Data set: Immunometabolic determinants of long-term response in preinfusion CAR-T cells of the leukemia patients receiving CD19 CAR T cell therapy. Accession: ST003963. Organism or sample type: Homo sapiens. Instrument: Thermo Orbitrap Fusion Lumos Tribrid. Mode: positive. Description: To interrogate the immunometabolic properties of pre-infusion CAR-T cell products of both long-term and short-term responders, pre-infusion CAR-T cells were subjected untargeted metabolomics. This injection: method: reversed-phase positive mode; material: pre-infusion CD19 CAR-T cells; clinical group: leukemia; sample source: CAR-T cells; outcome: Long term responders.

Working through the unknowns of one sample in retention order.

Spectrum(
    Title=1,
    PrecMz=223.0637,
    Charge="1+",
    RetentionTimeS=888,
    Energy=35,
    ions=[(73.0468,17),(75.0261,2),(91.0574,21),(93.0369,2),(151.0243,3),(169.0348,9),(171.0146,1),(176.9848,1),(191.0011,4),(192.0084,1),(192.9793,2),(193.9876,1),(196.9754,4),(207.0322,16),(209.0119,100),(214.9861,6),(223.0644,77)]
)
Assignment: Reads as metal adduct ion.

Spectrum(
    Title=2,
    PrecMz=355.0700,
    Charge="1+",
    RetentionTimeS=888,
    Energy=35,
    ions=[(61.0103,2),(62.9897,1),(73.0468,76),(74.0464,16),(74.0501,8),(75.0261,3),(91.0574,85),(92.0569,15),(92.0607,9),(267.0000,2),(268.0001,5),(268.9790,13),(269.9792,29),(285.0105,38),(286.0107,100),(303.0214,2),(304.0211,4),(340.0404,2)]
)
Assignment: Reads as siloxane background ion. This scan alone may not settle the call.

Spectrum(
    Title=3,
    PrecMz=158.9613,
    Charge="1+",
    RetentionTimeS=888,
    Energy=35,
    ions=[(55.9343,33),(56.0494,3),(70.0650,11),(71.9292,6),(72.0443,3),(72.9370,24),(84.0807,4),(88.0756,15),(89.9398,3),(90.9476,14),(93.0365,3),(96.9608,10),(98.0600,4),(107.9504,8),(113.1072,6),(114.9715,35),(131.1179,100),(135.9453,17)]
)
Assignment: Probably not a sample metabolite as such: iron adduct ion, FeC3H5NO3+.

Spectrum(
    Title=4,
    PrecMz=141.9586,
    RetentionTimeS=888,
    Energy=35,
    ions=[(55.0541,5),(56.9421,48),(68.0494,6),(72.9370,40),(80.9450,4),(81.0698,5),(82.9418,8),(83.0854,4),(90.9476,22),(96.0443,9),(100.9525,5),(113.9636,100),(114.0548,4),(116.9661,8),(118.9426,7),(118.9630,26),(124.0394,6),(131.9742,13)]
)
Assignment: Probably not a sample metabolite as such: iron adduct ion, FeC3H4NO2+.

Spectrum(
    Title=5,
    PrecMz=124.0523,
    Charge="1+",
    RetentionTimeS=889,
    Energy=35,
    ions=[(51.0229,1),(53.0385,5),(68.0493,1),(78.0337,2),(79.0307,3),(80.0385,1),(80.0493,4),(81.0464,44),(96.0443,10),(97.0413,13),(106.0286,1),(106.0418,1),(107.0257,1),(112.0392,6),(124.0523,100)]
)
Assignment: Neutral losses: HCN to 97.0413, HNCO to 81.0464. Fragments with one fitting formula: 96.0443 C5H6NO+, 80.0493 C5H6N+, 53.0385 C4H5+.

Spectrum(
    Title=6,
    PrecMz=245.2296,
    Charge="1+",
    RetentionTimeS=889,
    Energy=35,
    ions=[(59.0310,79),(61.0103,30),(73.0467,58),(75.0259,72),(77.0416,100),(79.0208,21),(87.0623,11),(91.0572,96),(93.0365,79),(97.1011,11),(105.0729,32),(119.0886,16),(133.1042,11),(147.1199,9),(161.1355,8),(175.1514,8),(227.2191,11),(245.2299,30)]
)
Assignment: Neutral losses: H2O to 227.2191.

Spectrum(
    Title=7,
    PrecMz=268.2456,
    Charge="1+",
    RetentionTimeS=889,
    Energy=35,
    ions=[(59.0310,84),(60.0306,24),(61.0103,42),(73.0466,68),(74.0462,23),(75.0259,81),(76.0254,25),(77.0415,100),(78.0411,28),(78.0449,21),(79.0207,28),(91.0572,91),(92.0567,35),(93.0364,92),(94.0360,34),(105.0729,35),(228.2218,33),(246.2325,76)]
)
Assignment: Unassigned.

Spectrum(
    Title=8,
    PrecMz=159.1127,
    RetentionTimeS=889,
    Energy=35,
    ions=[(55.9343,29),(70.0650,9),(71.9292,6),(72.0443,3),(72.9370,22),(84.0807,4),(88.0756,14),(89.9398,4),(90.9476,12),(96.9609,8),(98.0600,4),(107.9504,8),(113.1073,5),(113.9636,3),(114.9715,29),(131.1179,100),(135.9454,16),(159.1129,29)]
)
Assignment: [M+H]+ of C7H14N2O2; a weak lead is 4-(2-hydroxyethyl)piperazine-1-carbaldehyde, O=CN1CCN(CCO)CC1 or something close to it. The spectrum may be mixed.
Annotated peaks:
159.1129 C7H15N2O2+ precursor
131.1179 C6H15N2O+ loss of CO
113.1073 C6H13N2+ loss of CH2O2
88.0756 C4H10NO+ loss of C3H5NO
70.0650 C4H8N+ loss of C3H7NO2
Possible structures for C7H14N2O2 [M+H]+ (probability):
0.39 4-(2-hydroxyethyl)piperazine-1-carbaldehyde, O=CN1CCN(CCO)CC1
0.03 2-(2-hydroxyethyl)piperazine-1-carbaldehyde, O=CN1CCNCC1CCO
0.58 something else

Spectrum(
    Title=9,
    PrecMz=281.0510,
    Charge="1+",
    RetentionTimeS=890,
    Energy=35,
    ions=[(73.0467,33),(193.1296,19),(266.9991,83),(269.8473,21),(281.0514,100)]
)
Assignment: Reads as siloxane background ion. This scan alone may not settle the call.

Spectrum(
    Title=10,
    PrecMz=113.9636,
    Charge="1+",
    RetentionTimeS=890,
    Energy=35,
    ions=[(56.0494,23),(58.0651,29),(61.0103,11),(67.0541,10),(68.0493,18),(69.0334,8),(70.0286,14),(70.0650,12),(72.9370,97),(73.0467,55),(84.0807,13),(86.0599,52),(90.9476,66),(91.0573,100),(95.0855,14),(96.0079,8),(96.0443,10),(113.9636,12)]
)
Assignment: No annotation. The spectrum may be mixed.

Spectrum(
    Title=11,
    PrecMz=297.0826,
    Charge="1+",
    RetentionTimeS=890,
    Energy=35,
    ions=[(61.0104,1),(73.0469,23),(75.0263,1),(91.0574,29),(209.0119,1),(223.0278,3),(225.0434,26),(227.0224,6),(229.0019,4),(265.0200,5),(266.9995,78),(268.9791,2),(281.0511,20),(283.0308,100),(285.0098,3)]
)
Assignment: Reads as siloxane background ion.

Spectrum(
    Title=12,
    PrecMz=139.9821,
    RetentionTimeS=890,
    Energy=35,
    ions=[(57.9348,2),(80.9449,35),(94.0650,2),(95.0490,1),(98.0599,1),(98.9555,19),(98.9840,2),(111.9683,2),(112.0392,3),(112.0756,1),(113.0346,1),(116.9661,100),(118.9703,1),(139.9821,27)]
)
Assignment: Reads as inorganic or metal-containing ion.

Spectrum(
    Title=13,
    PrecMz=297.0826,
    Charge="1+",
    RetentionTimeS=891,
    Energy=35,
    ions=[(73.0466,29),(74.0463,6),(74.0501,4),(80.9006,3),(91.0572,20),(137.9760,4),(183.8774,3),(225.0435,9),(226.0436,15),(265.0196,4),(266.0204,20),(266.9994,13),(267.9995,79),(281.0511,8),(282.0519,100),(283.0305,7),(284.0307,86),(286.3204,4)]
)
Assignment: Reads as metal adduct ion.

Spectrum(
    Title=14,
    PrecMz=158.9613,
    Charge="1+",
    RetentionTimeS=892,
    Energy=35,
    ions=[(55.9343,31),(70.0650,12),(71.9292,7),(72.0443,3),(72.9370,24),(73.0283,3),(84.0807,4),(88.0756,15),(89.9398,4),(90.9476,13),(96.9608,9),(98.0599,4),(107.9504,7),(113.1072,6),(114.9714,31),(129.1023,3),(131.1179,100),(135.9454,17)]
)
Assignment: Probably not a sample metabolite as such: iron adduct ion, FeC3H5NO3+.

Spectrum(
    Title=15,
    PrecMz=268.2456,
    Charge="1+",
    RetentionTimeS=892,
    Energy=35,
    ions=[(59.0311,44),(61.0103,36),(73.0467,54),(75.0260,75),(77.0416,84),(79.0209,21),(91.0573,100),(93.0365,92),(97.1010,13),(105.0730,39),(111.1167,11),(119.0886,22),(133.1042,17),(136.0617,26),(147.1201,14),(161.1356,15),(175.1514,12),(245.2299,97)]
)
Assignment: Not annotated.

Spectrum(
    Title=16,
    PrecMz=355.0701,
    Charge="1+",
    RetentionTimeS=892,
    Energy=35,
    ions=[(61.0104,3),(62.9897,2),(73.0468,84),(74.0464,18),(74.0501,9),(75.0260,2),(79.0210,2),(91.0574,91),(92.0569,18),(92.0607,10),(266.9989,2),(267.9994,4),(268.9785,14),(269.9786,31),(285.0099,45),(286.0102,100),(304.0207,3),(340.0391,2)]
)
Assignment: Reads as siloxane background ion. This scan alone may not settle the call.

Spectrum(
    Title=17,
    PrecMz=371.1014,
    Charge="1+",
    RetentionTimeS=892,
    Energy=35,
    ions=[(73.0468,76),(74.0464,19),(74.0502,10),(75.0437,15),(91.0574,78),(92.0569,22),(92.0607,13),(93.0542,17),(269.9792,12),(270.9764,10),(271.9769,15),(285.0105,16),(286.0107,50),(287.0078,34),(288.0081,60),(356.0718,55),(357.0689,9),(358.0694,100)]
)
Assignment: Reads as metal adduct ion.

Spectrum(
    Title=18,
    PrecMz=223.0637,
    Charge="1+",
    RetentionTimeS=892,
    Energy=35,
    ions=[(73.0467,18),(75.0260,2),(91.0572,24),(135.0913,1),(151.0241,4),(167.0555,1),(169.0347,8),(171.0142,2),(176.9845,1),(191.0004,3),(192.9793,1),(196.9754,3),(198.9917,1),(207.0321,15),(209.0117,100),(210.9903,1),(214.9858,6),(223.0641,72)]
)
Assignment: Reads as metal adduct ion.

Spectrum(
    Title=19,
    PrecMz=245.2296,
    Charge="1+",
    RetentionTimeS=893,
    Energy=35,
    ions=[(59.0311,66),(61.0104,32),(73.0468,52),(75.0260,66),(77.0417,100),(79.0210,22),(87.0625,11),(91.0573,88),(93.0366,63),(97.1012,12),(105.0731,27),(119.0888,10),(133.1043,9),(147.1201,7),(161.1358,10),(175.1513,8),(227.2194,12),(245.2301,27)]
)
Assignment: Neutral losses: H2O to 227.2194. Candidate ion formulas, none certain: C15H33S+ 0.32.

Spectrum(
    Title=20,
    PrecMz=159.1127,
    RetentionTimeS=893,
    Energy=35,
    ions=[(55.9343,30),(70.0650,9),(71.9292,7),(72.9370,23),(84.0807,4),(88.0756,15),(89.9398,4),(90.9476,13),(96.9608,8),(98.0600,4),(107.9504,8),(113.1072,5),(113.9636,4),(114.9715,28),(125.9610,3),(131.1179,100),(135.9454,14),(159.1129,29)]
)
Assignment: [M+H]+ of C7H14N2O2; a weak lead is 4-(2-hydroxyethyl)piperazine-1-carbaldehyde, O=CN1CCN(CCO)CC1 or something close to it. The spectrum may be mixed.
Annotated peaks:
159.1129 C7H15N2O2+ precursor
131.1179 C6H15N2O+ loss of CO
113.1072 C6H13N2+ loss of CH2O2
98.0600 C5H8NO+ loss of C2H7NO
88.0756 C4H10NO+ loss of C3H5NO
70.0650 C4H8N+ loss of C3H7NO2
Possible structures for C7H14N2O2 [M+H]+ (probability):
0.39 4-(2-hydroxyethyl)piperazine-1-carbaldehyde, O=CN1CCN(CCO)CC1
0.03 2-(2-hydroxyethyl)piperazine-1-carbaldehyde, O=CN1CCNCC1CCO
0.58 something else

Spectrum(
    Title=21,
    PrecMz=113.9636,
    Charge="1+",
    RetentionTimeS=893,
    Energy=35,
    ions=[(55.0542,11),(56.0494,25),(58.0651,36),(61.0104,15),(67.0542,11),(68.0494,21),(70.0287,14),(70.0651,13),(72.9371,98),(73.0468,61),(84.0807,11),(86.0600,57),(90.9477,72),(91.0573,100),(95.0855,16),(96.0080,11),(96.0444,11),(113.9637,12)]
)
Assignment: Not annotated.

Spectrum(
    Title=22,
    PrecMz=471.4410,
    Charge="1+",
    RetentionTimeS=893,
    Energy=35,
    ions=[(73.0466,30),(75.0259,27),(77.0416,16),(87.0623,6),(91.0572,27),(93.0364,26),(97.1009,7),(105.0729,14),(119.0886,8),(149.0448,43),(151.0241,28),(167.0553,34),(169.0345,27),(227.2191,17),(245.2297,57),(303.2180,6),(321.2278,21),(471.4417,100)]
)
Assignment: Fragments with one fitting formula: 149.0448 C5H9O5+, 97.1009 C7H13+.

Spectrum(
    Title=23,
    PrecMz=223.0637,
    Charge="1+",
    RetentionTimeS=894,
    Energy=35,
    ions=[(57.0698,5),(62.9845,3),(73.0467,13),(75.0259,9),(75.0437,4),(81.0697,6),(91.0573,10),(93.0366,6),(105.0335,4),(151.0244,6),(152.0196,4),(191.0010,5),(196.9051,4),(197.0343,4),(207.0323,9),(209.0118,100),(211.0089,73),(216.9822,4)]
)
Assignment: Fragments with one fitting formula: 81.0697 C6H9+, 57.0698 C4H9+.

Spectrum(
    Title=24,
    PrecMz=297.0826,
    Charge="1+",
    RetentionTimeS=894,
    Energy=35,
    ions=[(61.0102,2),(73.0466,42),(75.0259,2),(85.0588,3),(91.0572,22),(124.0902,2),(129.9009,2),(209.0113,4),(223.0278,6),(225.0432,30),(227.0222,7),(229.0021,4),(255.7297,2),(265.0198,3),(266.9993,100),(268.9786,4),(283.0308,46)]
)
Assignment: Reads as siloxane background ion.

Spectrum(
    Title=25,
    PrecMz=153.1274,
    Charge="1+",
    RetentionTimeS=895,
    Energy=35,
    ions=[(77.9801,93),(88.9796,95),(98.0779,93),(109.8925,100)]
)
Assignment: Ion C10H17O+, likely [M+H]+ of C10H16O; structure open. Much of the strong signal is not assigned to this ion.

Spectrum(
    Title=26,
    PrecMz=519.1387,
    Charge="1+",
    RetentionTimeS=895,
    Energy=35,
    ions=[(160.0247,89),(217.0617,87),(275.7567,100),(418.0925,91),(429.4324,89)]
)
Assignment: Reads as siloxane background ion. This scan alone may not settle the call.

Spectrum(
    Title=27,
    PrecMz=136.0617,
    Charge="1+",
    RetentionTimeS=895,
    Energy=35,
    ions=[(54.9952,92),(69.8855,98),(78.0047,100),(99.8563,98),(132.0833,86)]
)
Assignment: Tentative composition C5H6N5+. Much of the strong signal is not assigned to this ion.
